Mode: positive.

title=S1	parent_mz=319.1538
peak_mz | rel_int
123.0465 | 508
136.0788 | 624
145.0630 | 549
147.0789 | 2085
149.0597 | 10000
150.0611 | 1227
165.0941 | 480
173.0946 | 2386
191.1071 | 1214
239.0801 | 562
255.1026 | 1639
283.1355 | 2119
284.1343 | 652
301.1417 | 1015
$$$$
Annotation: Ion formula probably C18H23O5+. A better scan would help confirm this. RT 142 s.

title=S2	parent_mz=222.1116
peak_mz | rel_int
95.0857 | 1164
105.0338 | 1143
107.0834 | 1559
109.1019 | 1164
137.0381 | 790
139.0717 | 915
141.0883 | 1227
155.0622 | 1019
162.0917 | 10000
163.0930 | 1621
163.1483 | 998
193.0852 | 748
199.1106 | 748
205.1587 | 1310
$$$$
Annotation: Assigned ions: 193.0852 C11H13O3+, 162.0917 C10H12NO+, 109.1019 C8H13+, 105.0338 C7H5O+, 95.0857 C7H11+. Ion formula probably C12H16NO3+. RT 143 s.

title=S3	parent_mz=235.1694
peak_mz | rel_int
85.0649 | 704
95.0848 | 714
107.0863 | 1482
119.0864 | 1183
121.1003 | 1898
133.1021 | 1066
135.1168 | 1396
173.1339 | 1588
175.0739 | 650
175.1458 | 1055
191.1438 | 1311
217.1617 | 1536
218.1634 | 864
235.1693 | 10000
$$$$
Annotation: Composition C15H23O2+; not identified further. RT 144 s.

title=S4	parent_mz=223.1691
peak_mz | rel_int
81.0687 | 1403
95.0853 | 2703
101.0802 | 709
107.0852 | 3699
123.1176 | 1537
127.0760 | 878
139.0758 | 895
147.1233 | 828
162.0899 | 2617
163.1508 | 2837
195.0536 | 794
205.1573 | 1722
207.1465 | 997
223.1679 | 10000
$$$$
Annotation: Main product ions: 123.1176 C9H15+, 107.0852 C8H11+, 95.0853 C7H11+. Composition C14H23O2+; not identified further. RT 144 s.

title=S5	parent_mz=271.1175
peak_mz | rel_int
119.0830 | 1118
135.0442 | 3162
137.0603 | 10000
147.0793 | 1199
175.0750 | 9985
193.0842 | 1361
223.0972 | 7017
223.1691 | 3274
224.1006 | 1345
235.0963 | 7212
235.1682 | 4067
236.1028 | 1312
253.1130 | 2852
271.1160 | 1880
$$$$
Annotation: Losses from the precursor: 2 H2O to 235.0963. By mass alone: 137.0603 C8H9O2+. RT 146 s.

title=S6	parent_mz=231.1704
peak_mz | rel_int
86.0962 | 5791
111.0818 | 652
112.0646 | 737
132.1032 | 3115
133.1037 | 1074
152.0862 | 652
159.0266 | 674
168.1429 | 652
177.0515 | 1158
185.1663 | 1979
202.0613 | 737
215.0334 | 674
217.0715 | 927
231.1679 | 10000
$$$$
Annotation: By mass alone: 86.0962 C5H12N+. Often a marker: 86.0962 (leucine or isoleucine immonium); isomers are possible. RT 147 s.

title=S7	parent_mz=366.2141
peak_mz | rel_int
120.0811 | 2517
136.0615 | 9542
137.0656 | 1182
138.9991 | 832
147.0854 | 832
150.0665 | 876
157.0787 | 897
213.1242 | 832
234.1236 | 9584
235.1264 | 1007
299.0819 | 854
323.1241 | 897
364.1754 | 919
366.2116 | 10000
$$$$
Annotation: By mass alone: 120.0811 C8H10N+. Often a marker: 120.0811 (phenylalanine immonium); isomers are possible. RT 149 s.

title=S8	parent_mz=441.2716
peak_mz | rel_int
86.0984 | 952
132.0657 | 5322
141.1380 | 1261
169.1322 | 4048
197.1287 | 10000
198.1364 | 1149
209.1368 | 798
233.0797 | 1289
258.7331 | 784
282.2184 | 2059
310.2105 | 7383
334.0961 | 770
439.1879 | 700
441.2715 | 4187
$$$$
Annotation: Peaks explained: 282.2184 C15H28N3O2+, 233.0797 C13H13O4+, 197.1287 C10H17N2O2+, 141.1380 C8H17N2+, 132.0657 C5H10NO3+. Ion formula probably C21H37N4O6+. RT 152 s.
Chance of each structure for C21H36N4O6 [M+H]+: CC(C)CC(NC(=O)C(NC(=O)C1CCCN1)C(C)C)C(=O)N1CC(O)CC1C(=O)O (in silico), p=0.11 | CCC(C)C(NC(=O)C1CCCN1C(=O)C(N)C(C)C)C(=O)N1CC(O)CC1C(=O)O (in silico), p=0.03 | not listed, p=0.86

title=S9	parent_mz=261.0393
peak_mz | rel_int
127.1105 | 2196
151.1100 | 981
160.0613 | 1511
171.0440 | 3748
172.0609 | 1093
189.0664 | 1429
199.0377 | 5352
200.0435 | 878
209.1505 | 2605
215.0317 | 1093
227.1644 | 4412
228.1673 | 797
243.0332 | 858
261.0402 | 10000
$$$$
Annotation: Ion formula probably C13H9O6+. RT 167 s.

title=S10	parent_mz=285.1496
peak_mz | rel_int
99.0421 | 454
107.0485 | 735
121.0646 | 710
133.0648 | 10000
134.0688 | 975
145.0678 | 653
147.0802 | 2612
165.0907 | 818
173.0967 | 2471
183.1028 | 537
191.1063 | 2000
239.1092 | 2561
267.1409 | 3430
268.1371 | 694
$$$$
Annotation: Ion C18H21O3+, likely [M+H]+ of C18H20O3; structure open. RT 175 s.
Chance of each structure: CC1c2cc(CCCO)ccc2OC1c1ccc(O)cc1 as [M+H]+, p=0.07 | Enterodiol, OCC(Cc1cccc(O)c1)C(CO)Cc1cccc(O)c1 as [M+H-H2O]+, p=0.05 | not listed, p=0.88

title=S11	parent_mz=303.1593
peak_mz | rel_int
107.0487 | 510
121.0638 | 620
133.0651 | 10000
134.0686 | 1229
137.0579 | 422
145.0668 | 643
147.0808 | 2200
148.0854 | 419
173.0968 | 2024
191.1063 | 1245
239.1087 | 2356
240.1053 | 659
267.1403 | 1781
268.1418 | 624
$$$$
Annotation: Tentatively Enterodiol, OCC(Cc1cccc(O)c1)C(CO)Cc1cccc(O)c1 (C18H22O4, [M+H]+). Class: Dibenzylbutane lignans. RT 175 s.
Chance of each structure for C18H22O4 [M+H]+: Enterodiol, OCC(Cc1cccc(O)c1)C(CO)Cc1cccc(O)c1, p=0.52 | not listed, p=0.48

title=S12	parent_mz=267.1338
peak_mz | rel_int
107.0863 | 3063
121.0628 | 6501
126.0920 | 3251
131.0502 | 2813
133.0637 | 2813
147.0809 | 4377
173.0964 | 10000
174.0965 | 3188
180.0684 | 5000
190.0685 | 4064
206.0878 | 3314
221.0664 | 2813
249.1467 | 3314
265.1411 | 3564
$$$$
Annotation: Ion formula probably C13H19N2O4+. This spectrum alone may not be enough to confirm it. RT 175 s.

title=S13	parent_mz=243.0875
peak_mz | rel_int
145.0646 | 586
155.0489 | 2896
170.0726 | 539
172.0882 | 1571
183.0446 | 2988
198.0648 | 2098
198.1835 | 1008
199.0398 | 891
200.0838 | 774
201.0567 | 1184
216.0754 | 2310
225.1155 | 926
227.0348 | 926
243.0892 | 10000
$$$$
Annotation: Losses from the precursor: HCN to 216.0754, CH3NO to 198.0648. RT 176 s.

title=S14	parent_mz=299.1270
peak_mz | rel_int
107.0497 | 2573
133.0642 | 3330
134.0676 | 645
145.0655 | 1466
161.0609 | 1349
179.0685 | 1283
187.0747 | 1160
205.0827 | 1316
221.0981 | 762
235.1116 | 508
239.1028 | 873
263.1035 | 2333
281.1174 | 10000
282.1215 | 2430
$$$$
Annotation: Ion formula probably C18H19O4+. Another ion of the same compound would help confirm this. RT 177 s.

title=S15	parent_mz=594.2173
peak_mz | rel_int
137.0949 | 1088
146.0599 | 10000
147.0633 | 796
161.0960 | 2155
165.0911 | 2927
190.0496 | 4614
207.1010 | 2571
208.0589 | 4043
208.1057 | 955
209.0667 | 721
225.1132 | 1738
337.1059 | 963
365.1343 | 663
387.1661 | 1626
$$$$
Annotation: Main product ions: 190.0496 C10H8NO3+, 165.0911 C10H13O2+, 146.0599 C9H8NO+. Tentatively CC(=CC=CCC(C)C(O)CC(=O)O)C(=O)OCC1OC(OC2(C(=O)O)CC(=O)Nc3ccccc32)C(O)C(O)C1O or a related isomer (C28H35NO13, [M+H]+). Class: Saccharolipids. RT 182 s.
Chance of each structure for C28H35NO13 [M+H]+: CC(=CC=CCC(C)C(O)CC(=O)O)C(=O)OCC1OC(OC2(C(=O)O)CC(=O)Nc3ccccc32)C(O)C(O)C1O, p=0.56 | not listed, p=0.44

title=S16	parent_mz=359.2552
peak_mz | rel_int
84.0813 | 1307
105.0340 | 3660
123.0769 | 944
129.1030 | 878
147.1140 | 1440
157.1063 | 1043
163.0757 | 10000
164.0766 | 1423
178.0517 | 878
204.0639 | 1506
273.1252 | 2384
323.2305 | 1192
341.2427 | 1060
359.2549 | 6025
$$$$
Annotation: Candidate ion formulas, none certain: C18H35N2O5+ (43% of fragment height). By mass alone: 84.0813 C5H10N+. RT 183 s.

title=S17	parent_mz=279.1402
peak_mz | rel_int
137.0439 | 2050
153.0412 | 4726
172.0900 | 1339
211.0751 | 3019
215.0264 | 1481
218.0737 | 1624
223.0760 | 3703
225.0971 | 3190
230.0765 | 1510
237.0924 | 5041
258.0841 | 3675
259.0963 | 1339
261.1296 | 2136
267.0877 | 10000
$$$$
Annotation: Losses from the precursor: H2O to 261.1296, C3H6 to 237.0924. RT 190 s.

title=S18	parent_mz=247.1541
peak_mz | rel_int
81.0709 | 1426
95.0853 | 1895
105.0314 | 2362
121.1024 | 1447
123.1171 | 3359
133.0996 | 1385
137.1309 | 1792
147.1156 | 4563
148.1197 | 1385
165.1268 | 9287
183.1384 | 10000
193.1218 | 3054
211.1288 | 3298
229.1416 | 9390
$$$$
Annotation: Ion formula probably C12H23O5+. Another ion of the same compound would help confirm this. RT 191 s.

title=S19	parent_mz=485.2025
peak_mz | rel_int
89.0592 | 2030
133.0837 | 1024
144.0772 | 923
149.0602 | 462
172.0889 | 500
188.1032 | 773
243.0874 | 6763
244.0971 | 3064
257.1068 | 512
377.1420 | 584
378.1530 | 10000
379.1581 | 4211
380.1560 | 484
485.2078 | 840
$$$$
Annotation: Ion formula probably C23H33O11+. A better scan would help confirm this. RT 195 s.

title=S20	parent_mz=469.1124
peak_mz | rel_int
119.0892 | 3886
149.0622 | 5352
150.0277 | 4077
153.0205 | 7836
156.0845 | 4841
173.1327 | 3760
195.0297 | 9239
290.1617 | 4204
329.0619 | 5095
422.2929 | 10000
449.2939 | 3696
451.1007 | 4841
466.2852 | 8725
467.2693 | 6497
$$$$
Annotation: Losses from the precursor: H2O to 451.1007. By mass alone: 173.1327 C13H17+. RT 205 s.

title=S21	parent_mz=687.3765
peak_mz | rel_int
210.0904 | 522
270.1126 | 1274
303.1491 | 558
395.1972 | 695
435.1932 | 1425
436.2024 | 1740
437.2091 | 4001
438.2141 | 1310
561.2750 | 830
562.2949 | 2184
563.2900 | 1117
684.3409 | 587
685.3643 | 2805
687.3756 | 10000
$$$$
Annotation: No annotation. RT 215 s.

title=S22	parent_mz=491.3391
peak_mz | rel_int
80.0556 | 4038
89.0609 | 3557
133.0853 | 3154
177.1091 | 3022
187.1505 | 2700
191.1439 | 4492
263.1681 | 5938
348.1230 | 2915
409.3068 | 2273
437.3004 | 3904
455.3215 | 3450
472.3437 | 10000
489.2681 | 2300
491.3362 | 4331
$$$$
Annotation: Ion formula probably C29H47O6+. A better scan would help confirm this. Some main peaks are unassigned, so the spectrum may be mixed. RT 219 s.

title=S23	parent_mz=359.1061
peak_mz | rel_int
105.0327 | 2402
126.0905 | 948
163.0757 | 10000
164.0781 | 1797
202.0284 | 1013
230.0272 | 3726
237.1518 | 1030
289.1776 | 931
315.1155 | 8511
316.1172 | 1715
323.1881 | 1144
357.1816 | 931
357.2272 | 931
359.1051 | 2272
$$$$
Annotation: Candidate ion formulas, none certain: C18H19N2O4S+ (53% of fragment height); C12H20N2NaO9+ (49% of fragment height). If right, neutral C18H18N2O4S, [M+H]+. Assuming C18H19N2O4S+: assigned ions: 315.1155 C17H19N2O2S+, 230.0272 C12H8NO2S+, 163.0757 C10H11O2+. Losses from the precursor: CO2 to 315.1155. RT 222 s.

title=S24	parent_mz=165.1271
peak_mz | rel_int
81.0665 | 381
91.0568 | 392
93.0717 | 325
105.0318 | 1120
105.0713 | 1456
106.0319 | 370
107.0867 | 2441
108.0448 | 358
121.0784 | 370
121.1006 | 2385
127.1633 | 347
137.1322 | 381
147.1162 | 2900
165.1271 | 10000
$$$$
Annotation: Composition C11H17O+; not identified further. May be an in-source fragment. RT 230 s.

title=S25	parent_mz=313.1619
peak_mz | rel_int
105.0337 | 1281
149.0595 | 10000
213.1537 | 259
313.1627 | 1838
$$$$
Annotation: Not annotated. RT 232 s.

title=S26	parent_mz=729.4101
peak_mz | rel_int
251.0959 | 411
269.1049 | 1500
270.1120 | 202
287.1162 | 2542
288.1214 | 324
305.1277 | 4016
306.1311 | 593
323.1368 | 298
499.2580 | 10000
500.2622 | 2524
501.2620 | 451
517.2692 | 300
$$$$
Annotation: Candidate ion formulas, none certain: C43H57N2O8+ (96% of fragment height). RT 242 s.

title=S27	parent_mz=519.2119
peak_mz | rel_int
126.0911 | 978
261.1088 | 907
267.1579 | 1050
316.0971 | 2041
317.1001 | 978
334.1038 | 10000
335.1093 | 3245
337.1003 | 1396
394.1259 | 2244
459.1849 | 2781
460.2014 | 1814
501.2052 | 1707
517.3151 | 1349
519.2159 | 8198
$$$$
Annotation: By mass alone: 126.0911 C7H12NO+. RT 245 s.

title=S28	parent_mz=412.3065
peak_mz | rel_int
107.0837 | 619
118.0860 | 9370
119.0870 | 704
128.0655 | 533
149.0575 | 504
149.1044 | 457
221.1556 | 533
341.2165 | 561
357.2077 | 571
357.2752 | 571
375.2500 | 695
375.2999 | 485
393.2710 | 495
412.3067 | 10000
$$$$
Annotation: Ion formula probably C23H42NO5+. Class: Carboxylic acids and derivatives. RT 254 s.

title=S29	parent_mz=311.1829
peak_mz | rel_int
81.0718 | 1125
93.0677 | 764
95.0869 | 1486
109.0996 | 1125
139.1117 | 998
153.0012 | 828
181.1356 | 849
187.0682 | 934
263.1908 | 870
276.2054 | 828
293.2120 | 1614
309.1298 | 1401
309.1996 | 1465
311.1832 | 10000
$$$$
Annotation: Ion formula probably C15H28NaO5+. Another ion of the same compound would help confirm this. RT 258 s.

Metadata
Source: Homo sapiens
Acquired on: maXis
Study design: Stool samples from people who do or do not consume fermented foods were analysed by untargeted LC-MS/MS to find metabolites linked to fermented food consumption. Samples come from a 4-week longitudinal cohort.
Material: feces
Title: Danone fermentation study
